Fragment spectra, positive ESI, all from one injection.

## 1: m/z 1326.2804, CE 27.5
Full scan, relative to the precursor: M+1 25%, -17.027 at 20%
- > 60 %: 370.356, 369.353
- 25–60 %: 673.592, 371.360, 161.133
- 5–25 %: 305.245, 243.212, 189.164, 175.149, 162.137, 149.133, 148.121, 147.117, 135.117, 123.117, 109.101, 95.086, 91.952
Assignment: By mass alone: 161.133 C12H17+, 149.133 C11H17+, 147.117 C11H15+, 135.117 C10H15+, 123.117 C9H15+, 109.101 C8H13+, 95.086 C7H11+. No formula scored well. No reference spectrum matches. Elutes at 1341 s.

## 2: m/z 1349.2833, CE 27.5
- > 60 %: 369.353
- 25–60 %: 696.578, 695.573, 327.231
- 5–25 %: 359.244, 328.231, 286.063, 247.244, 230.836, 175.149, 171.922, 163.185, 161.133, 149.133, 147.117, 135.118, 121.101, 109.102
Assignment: By mass alone: 161.133 C12H17+, 149.133 C11H17+, 147.117 C11H15+, 135.118 C10H15+, 121.101 C9H13+, 109.102 C8H13+. No formula scored well. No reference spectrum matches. Elutes at 1341 s.

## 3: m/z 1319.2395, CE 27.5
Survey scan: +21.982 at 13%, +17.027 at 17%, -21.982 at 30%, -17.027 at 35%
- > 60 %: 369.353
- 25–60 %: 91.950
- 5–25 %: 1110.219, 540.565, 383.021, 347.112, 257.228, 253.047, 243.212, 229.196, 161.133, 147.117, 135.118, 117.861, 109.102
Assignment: By mass alone: 161.133 C12H17+, 147.117 C11H15+, 135.118 C10H15+, 109.102 C8H13+. No formula scored well. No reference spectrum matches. Elutes at 1341 s.

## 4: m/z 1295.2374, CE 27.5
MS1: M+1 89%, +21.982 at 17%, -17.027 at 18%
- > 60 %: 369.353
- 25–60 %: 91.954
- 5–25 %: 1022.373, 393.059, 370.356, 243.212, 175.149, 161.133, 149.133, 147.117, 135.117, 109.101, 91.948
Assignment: Likely CCCCCCCCCCCCCCCCC(=O)OC1CCC2(C)C(=CCC3C2CCC2(C)C(C(C)CCCC(C)C)CCC32)C1 or a close isomer (C44H78O2, [2M+NH4]+). This ion alone may not settle the call. Elutes at 1341 s.
Assigned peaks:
- 369.353 C27H45+
- 243.212 C18H27+
- 175.149 C13H19+
- 161.133 C12H17+
- 149.133 C11H17+
- 147.117 C11H15+
- 135.117 C10H15+
- 109.101 C8H13+

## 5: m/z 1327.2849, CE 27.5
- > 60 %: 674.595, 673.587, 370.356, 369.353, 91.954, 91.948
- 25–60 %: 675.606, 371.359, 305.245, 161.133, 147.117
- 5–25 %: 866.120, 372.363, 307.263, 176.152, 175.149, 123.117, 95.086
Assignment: By mass alone: 161.133 C12H17+, 147.117 C11H15+, 123.117 C9H15+, 95.086 C7H11+. No formula scored well. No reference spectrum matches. The spectrum may be mixed. Elutes at 1341 s.

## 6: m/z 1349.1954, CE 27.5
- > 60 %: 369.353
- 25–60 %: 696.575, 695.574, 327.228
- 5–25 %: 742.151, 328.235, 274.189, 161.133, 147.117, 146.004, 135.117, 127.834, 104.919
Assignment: By mass alone: 161.133 C12H17+, 147.117 C11H15+, 135.117 C10H15+. No formula scored well. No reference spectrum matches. The spectrum may be mixed. Elutes at 1342 s.

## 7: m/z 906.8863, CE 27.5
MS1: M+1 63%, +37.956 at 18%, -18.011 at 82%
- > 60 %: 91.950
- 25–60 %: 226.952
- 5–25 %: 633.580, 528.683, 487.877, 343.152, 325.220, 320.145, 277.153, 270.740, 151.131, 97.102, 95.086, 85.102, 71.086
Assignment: By mass alone: 97.102 C7H13+, 95.086 C7H11+, 85.102 C6H13+, 71.086 C5H11+. No formula scored well. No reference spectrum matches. Elutes at 1342 s.

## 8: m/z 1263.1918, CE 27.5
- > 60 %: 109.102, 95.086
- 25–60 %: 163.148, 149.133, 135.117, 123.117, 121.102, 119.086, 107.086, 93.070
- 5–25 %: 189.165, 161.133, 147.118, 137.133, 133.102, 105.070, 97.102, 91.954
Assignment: By mass alone: 163.148 C12H19+, 161.133 C12H17+, 149.133 C11H17+, 147.118 C11H15+, 137.133 C10H17+, 135.117 C10H15+, 133.102 C10H13+, 123.117 C9H15+, 121.102 C9H13+, 119.086 C9H11+, 109.102 C8H13+, 107.086 C8H11+, 105.070 C8H9+, 97.102 C7H13+, 95.086 C7H11+, 93.070 C7H9+. No formula scored well. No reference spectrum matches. Elutes at 1344 s.

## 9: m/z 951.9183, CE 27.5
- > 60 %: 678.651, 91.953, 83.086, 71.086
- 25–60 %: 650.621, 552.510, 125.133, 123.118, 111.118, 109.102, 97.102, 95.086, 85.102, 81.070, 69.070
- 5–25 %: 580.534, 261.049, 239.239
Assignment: Ion formula probably C60H120NO6+. What was isolated is the M+1 isotope of that ion. The spectrum may be mixed. Elutes at 1344 s.

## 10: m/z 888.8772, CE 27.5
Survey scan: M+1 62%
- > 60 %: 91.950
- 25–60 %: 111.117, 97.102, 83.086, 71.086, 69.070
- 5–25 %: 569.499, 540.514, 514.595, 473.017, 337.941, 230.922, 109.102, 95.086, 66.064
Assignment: By mass alone: 111.117 C8H15+, 109.102 C8H13+, 97.102 C7H13+, 95.086 C7H11+, 83.086 C6H11+, 71.086 C5H11+, 69.070 C5H9+. No formula scored well. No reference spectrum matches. Elutes at 1344 s.

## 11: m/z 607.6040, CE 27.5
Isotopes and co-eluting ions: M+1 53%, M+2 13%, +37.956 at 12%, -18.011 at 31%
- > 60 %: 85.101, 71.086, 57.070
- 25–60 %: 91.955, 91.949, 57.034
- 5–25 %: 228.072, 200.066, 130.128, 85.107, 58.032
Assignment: Tentative formulas, best first: C40H79O3+ (53% of fragment height). Top candidate: [M+H]+ of C40H78O3. If C40H79O3+: assigned ions: 85.101 C6H13+, 71.086 C5H11+, 57.070 C4H9+, 57.034 C3H5O+. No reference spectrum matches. Elutes at 1344 s.

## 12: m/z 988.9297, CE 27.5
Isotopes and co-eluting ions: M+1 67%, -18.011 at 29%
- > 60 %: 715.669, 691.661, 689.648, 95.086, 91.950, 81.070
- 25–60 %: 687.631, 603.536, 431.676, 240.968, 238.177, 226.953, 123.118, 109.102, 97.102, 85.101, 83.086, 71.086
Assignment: Composition C63H122NO6+; not identified further. Likely class: Glycerolipids. A better scan would help confirm this. Elutes at 1346 s.
Assigned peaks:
- 691.661 C45H87O4+
- 689.648 C45H85O4+
- 687.631 C45H83O4+
- 603.536 C39H71O4+
- 123.118 C9H15+
- 109.102 C8H13+
- 97.102 C7H13+
- 95.086 C7H11+
- 85.101 C6H13+
- 83.086 C6H11+
- 81.070 C6H9+
- 71.086 C5H11+

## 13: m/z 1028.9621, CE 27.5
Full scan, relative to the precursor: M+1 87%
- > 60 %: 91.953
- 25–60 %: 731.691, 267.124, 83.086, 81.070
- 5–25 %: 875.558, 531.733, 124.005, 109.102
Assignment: Composition C66H126NO6+; not identified further. A better scan would help confirm this. Some main peaks are unassigned, so the spectrum may be mixed. Elutes at 1347 s.

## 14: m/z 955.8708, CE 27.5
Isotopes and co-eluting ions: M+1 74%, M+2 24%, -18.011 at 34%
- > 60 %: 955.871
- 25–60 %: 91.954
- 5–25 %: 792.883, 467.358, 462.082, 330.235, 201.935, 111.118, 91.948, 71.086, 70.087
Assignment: Ion formula probably C60H116NaO6+. This ion alone may not settle the call. Elutes at 1347 s.

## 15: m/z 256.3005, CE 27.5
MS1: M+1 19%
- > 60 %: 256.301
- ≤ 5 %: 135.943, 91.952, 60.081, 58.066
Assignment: Composition C17H38N+; not identified further. Elutes at 1347 s.

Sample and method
Mass spectrometer: Thermo Q Exactive Orbitrap
Sample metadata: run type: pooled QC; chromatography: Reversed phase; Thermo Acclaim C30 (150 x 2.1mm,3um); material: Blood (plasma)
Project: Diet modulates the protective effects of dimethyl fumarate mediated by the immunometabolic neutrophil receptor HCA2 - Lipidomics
